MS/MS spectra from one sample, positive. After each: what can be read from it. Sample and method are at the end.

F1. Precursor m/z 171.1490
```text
72.0450 -> 0.219 C3H6NO+ (loss of C6H13N)
83.0861 -> 0.056 C6H11+ (loss of C3H8N2O)
89.0714 -> 0.456 C3H9N2O+ (loss of C6H10)
100.1125 -> 0.037 C6H14N+ (loss of C3H5NO)
130.1591 -> 0.014
171.1491 -> 1.000 C9H19N2O+ precursor
```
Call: Likely formula C9H18N2O ([M+H]+, ion C9H19N2O+). It comes off at 13.1 min.
Possible structures for C9H18N2O [M+H]+ (probability): 3-Cyclohexyl-1,1-dimethylurea, CN(C)C(=O)NC1CCCCC1 (28%) | other (72%)

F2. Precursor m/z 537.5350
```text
281.2951 -> 0.314 C18H37N2+
282.2789 -> 1.000 C18H36NO+
299.3054 -> 0.278 C18H39N2O+
301.6998 -> 0.116
537.5335 -> 0.181 C34H69N2O2+ precursor
```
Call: [M+H]+ of C34H68N2O2; probably N-[2-(hexadecanoylamino)ethyl]hexadecanamide, CCCCCCCCCCCCCCCC(=O)NCCNC(=O)CCCCCCCCCCCCCCC or a near isomer. Class: Fatty Acyls. It comes off at 13.1 min.
Possible structures for C34H68N2O2 [M+H]+ (probability): N-[2-(hexadecanoylamino)ethyl]hexadecanamide, CCCCCCCCCCCCCCCC(=O)NCCNC(=O)CCCCCCCCCCCCCCC (71%) | 2-hexyl-N-[2-(2-hexyldecanoylamino)ethyl]decanamide, CCCCCCCCC(CCCCCC)C(=O)NCCNC(=O)C(CCCCCC)CCCCCCCC (4%) | other (25%)

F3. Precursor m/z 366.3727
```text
57.0706 -> 0.139 C4H9+
67.0549 -> 0.059 C5H7+
69.0705 -> 0.176 C5H9+
71.0861 -> 0.094 C5H11+
81.0704 -> 0.101 C6H9+
83.0861 -> 0.182 C6H11+
85.1016 -> 0.091 C6H13+
95.0859 -> 0.145 C7H11+
97.1017 -> 0.192 C7H13+
100.0763 -> 0.052 C5H10NO+
109.1014 -> 0.084 C8H13+
111.1171 -> 0.083 C8H15+
114.0915 -> 0.058 C6H12NO+
121.1011 -> 0.061 C9H13+
123.1170 -> 0.055 C9H15+
128.1070 -> 0.052 C7H14NO+
135.1169 -> 0.078 C10H15+
139.1114 -> 0.056 C9H15O+
149.1324 -> 0.071 C11H17+
220.9157 -> 0.060
220.9337 -> 0.120
220.9479 -> 0.073
220.9585 -> 0.070
284.2943 -> 0.177 C18H38NO+ (loss of C6H10)
301.6908 -> 0.053
331.3363 -> 0.126 C24H43+ (loss of H2O + NH3)
349.3460 -> 0.213
366.3728 -> 1.000 C24H48NO+ precursor
```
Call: Composition C24H48NO+; not identified further. Class: Fatty Acyls. It comes off at 12.3 min.

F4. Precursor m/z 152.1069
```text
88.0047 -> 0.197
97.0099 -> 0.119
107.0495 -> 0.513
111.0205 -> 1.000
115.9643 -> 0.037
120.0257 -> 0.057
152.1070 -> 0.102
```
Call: Ion formula probably C9H14NO+. Much of the strong signal is not assigned to this ion. It comes off at 13.6 min.

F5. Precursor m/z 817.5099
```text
62.0732 -> 0.054
72.9259 -> 0.052
101.9233 -> 0.057
201.2333 -> 0.055
220.9357 -> 0.099 C3H2NaO8S+
220.9581 -> 0.191
220.9708 -> 0.279
230.9937 -> 0.063
281.9203 -> 0.048
286.9780 -> 0.053
301.6892 -> 0.085
353.2663 -> 0.188 C19H38NaO4+
374.1001 -> 0.048
470.2541 -> 0.056
493.2369 -> 0.050
562.2874 -> 0.073
566.6475 -> 0.054
579.2803 -> 0.162 C25H48NaO11S+
591.4951 -> 1.000
817.5055 -> 0.095 C41H78NaO12S+ precursor
```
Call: Tentatively the lipid SQDG 32:0 (C41H78O12S, [M+Na]+). This scan alone may not settle the call. It comes off at 13.6 min.

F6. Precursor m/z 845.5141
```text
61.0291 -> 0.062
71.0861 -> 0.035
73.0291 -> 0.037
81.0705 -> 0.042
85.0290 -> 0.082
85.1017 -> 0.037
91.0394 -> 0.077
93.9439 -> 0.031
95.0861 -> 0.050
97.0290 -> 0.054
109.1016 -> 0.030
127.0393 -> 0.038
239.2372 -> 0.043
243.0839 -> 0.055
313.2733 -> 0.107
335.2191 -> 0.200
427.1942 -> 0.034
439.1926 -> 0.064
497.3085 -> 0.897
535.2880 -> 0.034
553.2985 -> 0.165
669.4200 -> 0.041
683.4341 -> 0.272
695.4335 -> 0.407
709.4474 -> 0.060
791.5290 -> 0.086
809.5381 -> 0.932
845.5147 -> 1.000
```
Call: Mass differences fit HCl to 809.5381. Fragments with one fitting formula: 97.0290 C5H5O2+, 95.0861 C7H11+, 91.0394 C3H7O3+, 85.0290 C4H5O2+. It comes off at 12.6 min.

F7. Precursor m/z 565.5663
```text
80.9487 -> 0.032
160.9161 -> 0.035
169.1306 -> 0.032
220.9451 -> 0.101
220.9641 -> 0.096
220.9770 -> 0.114
220.9875 -> 0.061
266.8358 -> 0.030
278.9545 -> 0.032
281.2949 -> 0.218 C18H37N2+
282.2791 -> 1.000 C18H36NO+
299.3052 -> 0.221
301.6874 -> 0.037
309.3260 -> 0.273 C20H41N2+
310.3104 -> 0.925 C20H40NO+
327.3367 -> 0.277 C20H43N2O+
386.8040 -> 0.030
414.2665 -> 0.034
565.5650 -> 0.308 C36H73N2O2+ precursor
```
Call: [M+H]+ of C36H72N2O2; probably N-[2-(hexadecanoylamino)ethyl]octadecanamide, CCCCCCCCCCCCCCCCCC(=O)NCCNC(=O)CCCCCCCCCCCCCCC or a near isomer. It comes off at 13.2 min.
Possible structures for C36H72N2O2 [M+H]+ (probability): N-[2-(hexadecanoylamino)ethyl]octadecanamide, CCCCCCCCCCCCCCCCCC(=O)NCCNC(=O)CCCCCCCCCCCCCCC (72%) | other (28%)

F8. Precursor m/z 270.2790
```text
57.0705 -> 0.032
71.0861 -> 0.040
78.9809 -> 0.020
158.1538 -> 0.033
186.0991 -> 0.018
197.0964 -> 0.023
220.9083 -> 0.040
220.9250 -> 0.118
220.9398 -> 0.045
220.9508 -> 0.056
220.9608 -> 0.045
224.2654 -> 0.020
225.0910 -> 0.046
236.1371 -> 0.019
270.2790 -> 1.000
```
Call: Ion formula probably C17H36NO+. It comes off at 11.8 min.

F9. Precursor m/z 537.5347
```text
225.1086 -> 0.031
281.2947 -> 0.358 C18H37N2+
282.2787 -> 1.000 C18H36NO+
299.3055 -> 0.279 C18H39N2O+
537.5344 -> 0.200 C34H69N2O2+ precursor
```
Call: [M+H]+ of C34H68N2O2; probably N-[2-(hexadecanoylamino)ethyl]hexadecanamide, CCCCCCCCCCCCCCCC(=O)NCCNC(=O)CCCCCCCCCCCCCCC or a near isomer. Class: Fatty Acyls. It comes off at 12.7 min.
Possible structures for C34H68N2O2 [M+H]+ (probability): N-[2-(hexadecanoylamino)ethyl]hexadecanamide, CCCCCCCCCCCCCCCC(=O)NCCNC(=O)CCCCCCCCCCCCCCC (72%) | 2-hexyl-N-[2-(2-hexyldecanoylamino)ethyl]decanamide, CCCCCCCCC(CCCCCC)C(=O)NCCNC(=O)C(CCCCCC)CCCCCCCC (4%) | other (24%)

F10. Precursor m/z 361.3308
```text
57.0706 -> 0.966 C4H9+
59.0499 -> 0.345 C3H7O+
71.0862 -> 1.000 C5H11+
83.0860 -> 0.032
85.1017 -> 0.740 C6H13+
97.1015 -> 0.043 C7H13+
99.1173 -> 0.107 C7H15+
113.1327 -> 0.043 C8H17+
117.0912 -> 0.096 C6H13O2+
227.2370 -> 0.036
301.6875 -> 0.051
315.2865 -> 0.046
343.2823 -> 0.036
```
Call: [M+H]+ of C21H44O4; a weak lead is 1-[1-(1-dodecoxypropan-2-yloxy)propan-2-yloxy]propan-2-ol, CCCCCCCCCCCCOCC(C)OCC(C)OCC(C)O or something close to it. Class: Organooxygen compounds. It comes off at 11.9 min.
Possible structures for C21H44O4 [M+H]+ (probability): 1-[1-(1-dodecoxypropan-2-yloxy)propan-2-yloxy]propan-2-ol, CCCCCCCCCCCCOCC(C)OCC(C)OCC(C)O (53%) | 2-[2-(2-dodecoxypropoxy)propoxy]propan-1-ol, CCCCCCCCCCCCOC(C)COC(C)COC(C)CO (8%) | other (39%)

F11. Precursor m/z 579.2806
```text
115.0365 -> 0.059 C3H8NaO3+
149.0210 -> 0.032
183.1378 -> 0.056 C11H19O2+
230.9931 -> 0.052
249.0038 -> 0.049
279.2318 -> 0.062 C18H31O2+
301.6981 -> 0.075
341.0511 -> 0.084 C9H18NaO10S+
353.2661 -> 1.000 C19H38NaO4+
561.2697 -> 0.054 C25H46NaO10S+ (loss of H2O)
579.2799 -> 0.192 C25H48NaO11S+ precursor
```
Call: Likely the lipid SQMG 16:0 (C25H48O11S, [M+Na]+). It comes off at 13.7 min.

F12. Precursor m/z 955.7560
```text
74.0353 -> 0.039
81.9281 -> 0.042
103.0082 -> 0.034
109.8498 -> 0.037
125.1266 -> 0.043
203.8388 -> 0.036
240.9747 -> 0.042
301.6912 -> 0.204
321.2401 -> 0.086 C18H34NaO3+
429.5164 -> 0.038
460.3943 -> 0.037
497.3075 -> 0.073
614.4766 -> 0.045
657.3464 -> 0.075
657.5056 -> 0.484 C39H70NaO6+
659.3594 -> 0.112
748.6709 -> 0.040
793.5396 -> 0.059
955.7557 -> 1.000 C57H104NaO9+ precursor
```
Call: Ion formula probably C57H104NaO9+. It comes off at 14.0 min.

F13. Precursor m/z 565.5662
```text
73.0111 -> 0.038
82.9342 -> 0.035
132.0053 -> 0.038
164.1893 -> 0.042
200.1605 -> 0.038
206.8909 -> 0.038
220.9388 -> 0.139
220.9572 -> 0.106
220.9685 -> 0.157
220.9792 -> 0.073
264.7653 -> 0.037
281.2947 -> 0.275 C18H37N2+
282.2789 -> 0.964 C18H36NO+
292.8004 -> 0.039
299.3056 -> 0.252 C18H39N2O+
301.6850 -> 0.042
301.7011 -> 0.052
309.3257 -> 0.293
310.3103 -> 1.000 C20H40NO+
327.3365 -> 0.266 C20H43N2O+
344.9507 -> 0.046
523.6014 -> 0.043
565.5649 -> 0.328 C36H73N2O2+ precursor
```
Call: [M+H]+ of C36H72N2O2; probably N-[2-(hexadecanoylamino)ethyl]octadecanamide, CCCCCCCCCCCCCCCCCC(=O)NCCNC(=O)CCCCCCCCCCCCCCC or a near isomer. It comes off at 12.9 min.
Possible structures for C36H72N2O2 [M+H]+ (probability): N-[2-(hexadecanoylamino)ethyl]octadecanamide, CCCCCCCCCCCCCCCCCC(=O)NCCNC(=O)CCCCCCCCCCCCCCC (71%) | other (29%)

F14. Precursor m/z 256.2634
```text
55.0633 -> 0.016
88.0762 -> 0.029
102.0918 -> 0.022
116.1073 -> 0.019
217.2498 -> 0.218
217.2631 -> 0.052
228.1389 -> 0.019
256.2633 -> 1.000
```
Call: Ion formula probably C16H34NO+. This scan alone may not settle the call. It comes off at 11.8 min.

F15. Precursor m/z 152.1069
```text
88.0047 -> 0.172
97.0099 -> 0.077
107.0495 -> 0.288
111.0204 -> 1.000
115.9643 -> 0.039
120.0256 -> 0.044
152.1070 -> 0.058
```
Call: Ion formula probably C9H14NO+. Much of the strong signal is not assigned to this ion. It comes off at 13.1 min.

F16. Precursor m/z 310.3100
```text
53.9965 -> 0.031
55.0550 -> 0.054 C4H7+
57.0706 -> 0.032 C4H9+
69.0706 -> 0.044 C5H9+
72.0451 -> 0.137 C3H6NO+
73.8780 -> 0.041
81.0705 -> 0.047 C6H9+
83.0861 -> 0.049 C6H11+
85.1019 -> 0.037 C6H13+
95.0451 -> 0.038
97.1016 -> 0.051 C7H13+
111.1169 -> 0.052 C8H15+ (loss of C12H25NO)
114.0916 -> 0.062 C6H12NO+ (loss of C14H28)
123.9635 -> 0.034
135.1170 -> 0.053 C10H15+ (loss of C10H25NO)
142.1225 -> 0.051 C8H16NO+ (loss of C12H24)
220.9147 -> 0.043
220.9359 -> 0.111
220.9513 -> 0.145
220.9631 -> 0.105
228.2323 -> 0.120 C14H30NO+ (loss of C6H10)
269.1461 -> 0.044
275.2729 -> 0.047 C20H35+ (loss of H2O + NH3)
293.2834 -> 0.068
301.6899 -> 0.055
310.3101 -> 1.000 C20H40NO+ precursor
```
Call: Ion formula probably C20H40NO+. Possibly formed in the source. It comes off at 13.7 min.

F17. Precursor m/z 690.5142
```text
60.0451 -> 0.073 C2H6NO+
81.0704 -> 0.038
95.0860 -> 0.048 C7H11+
97.1015 -> 0.030
216.1957 -> 0.107 C12H26NO2+
254.2838 -> 0.031
266.2840 -> 0.194 C18H36N+
284.2945 -> 0.221 C18H38NO+
464.4460 -> 0.082 C30H58NO2+
482.4564 -> 1.000 C30H60NO3+
500.4670 -> 0.390 C30H62NO4+ (loss of C7H10O6)
```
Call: Likely the lipid HexCer 31:1;O4 (C37H71NO10, [M+H]+). It comes off at 13.0 min.

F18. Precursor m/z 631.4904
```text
62.9853 -> 0.011
63.9801 -> 0.015
71.9437 -> 0.012
132.1673 -> 0.012
155.0201 -> 0.013
178.7970 -> 0.014
201.9062 -> 0.017
301.7020 -> 0.053
313.2730 -> 0.023
319.2244 -> 0.157 C18H32NaO3+
327.8032 -> 0.014
375.2494 -> 0.044
460.2772 -> 0.013
545.9258 -> 0.013
631.4937 -> 1.000 C37H68NaO6+ precursor
```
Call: Ion formula probably C37H68NaO6+. It comes off at 12.6 min.

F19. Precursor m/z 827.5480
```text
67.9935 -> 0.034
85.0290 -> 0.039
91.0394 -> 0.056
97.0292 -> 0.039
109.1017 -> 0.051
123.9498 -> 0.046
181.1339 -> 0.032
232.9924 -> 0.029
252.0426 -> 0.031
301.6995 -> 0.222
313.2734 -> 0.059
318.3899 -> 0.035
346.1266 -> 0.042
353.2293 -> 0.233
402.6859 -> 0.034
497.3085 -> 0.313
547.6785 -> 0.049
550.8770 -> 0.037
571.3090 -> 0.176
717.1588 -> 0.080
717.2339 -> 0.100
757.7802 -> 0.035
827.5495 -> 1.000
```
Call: Ion formula probably C43H80NaO13+. Another ion of the same compound would help confirm this. It comes off at 11.9 min.

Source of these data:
Study organism: Synechococcus and Environmental
MS platform: Q-Exactive HF
Preparation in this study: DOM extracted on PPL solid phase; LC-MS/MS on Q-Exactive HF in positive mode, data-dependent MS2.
Method: Q-Exactive HF, positive mode, MS2
Dataset: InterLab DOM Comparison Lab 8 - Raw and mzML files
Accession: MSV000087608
